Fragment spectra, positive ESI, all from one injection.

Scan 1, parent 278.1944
105.071[44] "C8H9+ (C12H15N lost)";
115.054[47] "C9H7+ (C11H17N lost)";
117.068[56] "C9H9+ (C11H15N lost)";
129.070[40] "C10H9+ (C10H15N lost)";
130.072[25];
155.088[25];
160.973[67];
178.078[42];
179.085[35] "C14H11+ (C6H13N lost)";
190.079[34];
191.085[100] "C15H11+ (C5H13N lost)";
192.089[35];
203.084[53];
204.093[70];
205.098[26];
217.098[52];
218.108[54];
233.132[67] "C18H17+ (C2H7N lost)"
Annotation: Tentative composition C20H24N+. Confidence 0.66. RT = 4.2 min.
Ranked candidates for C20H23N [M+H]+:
  Amitriptyline, CN(C)CCC=C1c2ccccc2CCc2ccccc21 (26%)
  Maprotiline, CNCCCC12CCC(c3ccccc31)c1ccccc12 (3%)
  not listed (71%)

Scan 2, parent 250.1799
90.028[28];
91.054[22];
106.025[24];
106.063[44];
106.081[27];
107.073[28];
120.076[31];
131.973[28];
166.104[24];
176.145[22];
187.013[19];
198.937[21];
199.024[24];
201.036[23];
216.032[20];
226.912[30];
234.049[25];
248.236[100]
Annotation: Tentative composition C15H24NO2+. Much of the strong signal is not assigned to this ion. RT = 5.0 min

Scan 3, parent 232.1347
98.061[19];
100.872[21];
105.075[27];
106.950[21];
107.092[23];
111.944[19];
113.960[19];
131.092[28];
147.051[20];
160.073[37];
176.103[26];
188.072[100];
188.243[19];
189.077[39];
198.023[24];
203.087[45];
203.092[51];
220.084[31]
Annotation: [M+H]+ of C14H17NO2; best candidate, uncertain: 7-Diethylamino-4-methylcoumarin, CCN(CC)c1ccc2c(C)cc(=O)oc2c1. Much of the strong signal is not assigned to this ion. RT = 5.1 min

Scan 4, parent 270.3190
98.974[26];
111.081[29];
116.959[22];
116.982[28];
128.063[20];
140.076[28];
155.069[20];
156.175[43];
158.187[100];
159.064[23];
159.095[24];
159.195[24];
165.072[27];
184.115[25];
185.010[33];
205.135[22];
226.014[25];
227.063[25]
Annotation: Tentative composition C18H40N+. This scan alone may not settle the call. Much of the strong signal is not assigned to this ion. RT = 5.3 min

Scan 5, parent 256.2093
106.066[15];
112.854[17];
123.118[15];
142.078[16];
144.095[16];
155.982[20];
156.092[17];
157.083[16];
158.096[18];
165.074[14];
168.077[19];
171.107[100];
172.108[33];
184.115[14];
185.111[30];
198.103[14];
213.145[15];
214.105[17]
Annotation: Tentative composition C18H26N+. This scan alone may not settle the call. Much of the strong signal is not assigned to this ion. RT = 5.8 min

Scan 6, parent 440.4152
102.090[33] "C5H12NO+";
119.083[17];
123.118[30] "C9H15+";
124.114[10];
128.108[14] "C7H14NO+";
134.999[10];
169.121[10] "C10H17O2+";
191.149[11];
246.297[10];
269.924[10];
283.263[87] "C18H35O2+ (C9H19NO lost)";
284.267[29];
300.294[15];
340.267[9];
340.320[100] "C21H42NO2+ (C6H12O lost)";
341.326[25];
342.330[23];
440.416[15]
Annotation: Likely formula C27H53NO3 ([M+H]+, ion C27H54NO3+). This scan alone may not settle the call. Confidence 0.78. RT = 6.0 min.
Ranked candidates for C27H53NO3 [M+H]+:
  CCCCCCCCCCCCCCCC(=O)OCCN1C(C)(C)CC(O)CC1(C)C (in silico) (15%)
  not listed (85%)

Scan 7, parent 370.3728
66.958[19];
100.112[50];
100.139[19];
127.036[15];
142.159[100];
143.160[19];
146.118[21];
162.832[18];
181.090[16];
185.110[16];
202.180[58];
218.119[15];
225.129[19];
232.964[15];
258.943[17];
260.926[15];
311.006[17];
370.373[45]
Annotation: Tentative composition C23H48NO2+. This scan alone may not settle the call. Much of the strong signal is not assigned to this ion. RT = 6.0 min

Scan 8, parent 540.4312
51.059[13];
95.084[12] "C7H11+";
121.132[12];
123.118[27] "C9H15+";
185.102[12];
202.790[11];
211.113[11] "C15H15O+";
259.715[12];
265.132[11];
283.261[58] "C18H35O2+";
284.263[18];
293.152[11];
306.847[12];
340.256[11];
340.319[100] "C21H42NO2+";
341.325[39];
341.365[12];
379.257[13]
Annotation: Tentative composition C31H58NO6+. This scan alone may not settle the call. Confidence 0.77. RT = 6.1 min

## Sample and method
Acquired on: maXis
Dose: 10 µM
Extract: methanol
Run type: standard
Data set: NIH Pharmacologically Active Library
